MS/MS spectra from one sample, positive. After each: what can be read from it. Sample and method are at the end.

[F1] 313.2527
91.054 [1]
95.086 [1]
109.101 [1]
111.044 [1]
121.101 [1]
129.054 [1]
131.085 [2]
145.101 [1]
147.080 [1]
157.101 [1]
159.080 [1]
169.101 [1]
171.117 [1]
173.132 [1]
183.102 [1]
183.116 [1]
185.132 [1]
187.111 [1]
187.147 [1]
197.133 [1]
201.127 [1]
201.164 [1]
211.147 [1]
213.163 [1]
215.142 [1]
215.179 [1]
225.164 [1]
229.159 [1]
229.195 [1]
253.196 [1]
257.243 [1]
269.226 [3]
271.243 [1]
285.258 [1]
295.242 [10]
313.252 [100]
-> C22H33O+; most likely C22H34O2 as [M+H-H2O]+. No structure assigned. Eluted at 32.6 min.
Peaks: 313.252: C22H33O+ (precursor); 295.242: C22H31+ loss of H2O; 285.258: C21H33+ loss of CO; 271.243: C20H31+ loss of C2H2O; 269.226: C20H29+ loss of C2H4O; 253.196: C19H25+ loss of C3H8O; 229.195: C17H25+ loss of C5H8O; 229.159: C16H21O+ loss of C6H12; 225.164: C17H21+ loss of C5H12O; 215.179: C16H23+ loss of C6H10O; 215.142: C15H19O+ loss of C7H14; 211.147: C16H19+; 201.164: C15H21+; 201.127: C14H17O+; 197.133: C15H17+; 187.147: C14H19+; 187.111: C13H15O+; 185.132: C14H17+; 183.116: C14H15+; 173.132: C13H17+; 171.117: C13H15+; 169.101: C13H13+; 159.080: C11H11O+; 157.101: C12H13+; 147.080: C10H11O+; 145.101: C11H13+; 131.085: C10H11+; 121.101: C9H13+; 109.101: C8H13+; 95.086: C7H11+; 91.054: C7H7+

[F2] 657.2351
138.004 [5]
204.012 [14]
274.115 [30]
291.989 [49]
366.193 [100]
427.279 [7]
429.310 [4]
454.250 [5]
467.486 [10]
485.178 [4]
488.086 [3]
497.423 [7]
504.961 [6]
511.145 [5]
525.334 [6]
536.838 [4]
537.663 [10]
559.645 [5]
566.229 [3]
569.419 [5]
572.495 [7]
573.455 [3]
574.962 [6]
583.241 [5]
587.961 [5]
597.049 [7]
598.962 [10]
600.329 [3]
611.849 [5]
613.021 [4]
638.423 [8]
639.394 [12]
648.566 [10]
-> [M+H-H2O]+ of C25H42N2O19: 3'-SLN, CC(=O)NC1C(O)OC(CO)C(OC2OC(CO)C(O)C(OC3(C(=O)O)CC(O)C(NC(C)=O)C(C(O)C(O)CO)O3)C2O)C1O, or an isomer much like it. This scan alone may not settle the call. Eluted at 33.0 min.
Chance of each structure for C25H42N2O19 [M+H-H2O]+: Adgggg, CC(=O)NC1C(O)CC(OC2C(O)C(CO)OC(OC3C(O)C(CO)OC(O)C3NC(C)=O)C2O)(C(=O)O)OC1C(O)C(O)CO (9%); beta-Galp-(1->3)-[beta-Neup5Ac-(2->6)]-GalpNAc, CC(=O)NC1C(O)CC(OCC2OC(O)C(NC(C)=O)C(OC3OC(CO)C(O)C(O)C3O)C2O)(C(=O)O)OC1C(O)C(O)CO (8%); 3'-SLN, CC(=O)NC1C(O)OC(CO)C(OC2OC(CO)C(O)C(OC3(C(=O)O)CC(O)C(NC(C)=O)C(C(O)C(O)CO)O3)C2O)C1O (7%); CC(=O)NC1C(O)OC(COC2(C(=O)O)CC(O)C(NC(C)=O)C(C(O)C(O)CO)O2)C(OC2OC(CO)C(O)C(O)C2O)C1O (7%); not listed (69%)
Peaks: 511.145: C23H27O13+; 366.193: C22H26N2O3+•; 274.115: C11H18N2O6+•

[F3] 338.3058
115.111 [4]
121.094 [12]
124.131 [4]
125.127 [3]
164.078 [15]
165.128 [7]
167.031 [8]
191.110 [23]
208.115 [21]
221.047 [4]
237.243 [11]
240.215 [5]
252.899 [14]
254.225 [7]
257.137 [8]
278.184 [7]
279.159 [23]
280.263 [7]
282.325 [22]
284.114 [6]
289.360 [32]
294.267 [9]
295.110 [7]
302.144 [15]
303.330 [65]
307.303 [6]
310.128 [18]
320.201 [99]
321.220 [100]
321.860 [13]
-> Ion formula C21H40NO2+; adduct and structure open. This scan alone may not settle the call. Eluted at 33.1 min.

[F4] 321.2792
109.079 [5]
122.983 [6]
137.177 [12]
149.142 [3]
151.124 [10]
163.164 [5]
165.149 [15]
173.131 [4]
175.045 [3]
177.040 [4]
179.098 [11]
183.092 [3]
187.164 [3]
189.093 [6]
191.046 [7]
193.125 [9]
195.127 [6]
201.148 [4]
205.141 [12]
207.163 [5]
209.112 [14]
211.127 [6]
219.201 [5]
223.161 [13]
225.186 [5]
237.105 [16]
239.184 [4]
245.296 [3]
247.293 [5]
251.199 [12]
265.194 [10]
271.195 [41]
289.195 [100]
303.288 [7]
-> Ion formula C21H37O2+; adduct and structure open. This scan alone may not settle the call. Much of the strong signal is not assigned to this ion. Eluted at 33.1 min.

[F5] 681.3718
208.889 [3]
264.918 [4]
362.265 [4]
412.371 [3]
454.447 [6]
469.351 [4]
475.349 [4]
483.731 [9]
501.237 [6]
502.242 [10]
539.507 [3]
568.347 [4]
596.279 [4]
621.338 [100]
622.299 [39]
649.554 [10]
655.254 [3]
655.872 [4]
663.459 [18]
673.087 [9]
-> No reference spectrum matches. Formula candidates: C36H54N2NaO9+ (54% of fragment height). Precursor loses C3H9N to 622.299. Eluted at 33.2 min.

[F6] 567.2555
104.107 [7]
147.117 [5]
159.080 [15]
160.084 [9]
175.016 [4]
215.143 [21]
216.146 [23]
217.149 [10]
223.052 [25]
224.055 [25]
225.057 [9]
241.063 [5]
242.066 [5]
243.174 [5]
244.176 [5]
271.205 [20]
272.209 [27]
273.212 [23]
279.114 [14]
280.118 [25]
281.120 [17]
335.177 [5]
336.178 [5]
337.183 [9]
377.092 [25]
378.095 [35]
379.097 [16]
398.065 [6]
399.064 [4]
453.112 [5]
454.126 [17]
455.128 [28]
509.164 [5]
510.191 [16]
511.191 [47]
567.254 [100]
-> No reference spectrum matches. No formula scored well. By mass alone: 147.117 C11H15+, 104.107 C5H14NO+. Eluted at 33.4 min.

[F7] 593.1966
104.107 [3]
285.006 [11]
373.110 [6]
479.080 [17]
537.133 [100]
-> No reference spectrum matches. Formula candidates: C27H33N2O13+ (89% of fragment height). Precursor loses C4H8 to 537.133. Eluted at 34.0 min.

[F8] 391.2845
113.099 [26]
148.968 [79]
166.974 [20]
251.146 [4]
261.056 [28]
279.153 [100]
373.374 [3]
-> Ion formula probably C24H39O4+. Much of the strong signal is not assigned to this ion. Eluted at 34.4 min.

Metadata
Organism: Homo sapiens
Acquired on: LTQ Orbitrap Velos
Study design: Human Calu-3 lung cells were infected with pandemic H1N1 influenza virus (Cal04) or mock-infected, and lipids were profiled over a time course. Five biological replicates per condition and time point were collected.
Treatment: mock infection
Strain: Calu-3
Time: 36 h
Extract: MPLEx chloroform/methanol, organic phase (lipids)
Material: cultured lung cells, lipid extract
Method: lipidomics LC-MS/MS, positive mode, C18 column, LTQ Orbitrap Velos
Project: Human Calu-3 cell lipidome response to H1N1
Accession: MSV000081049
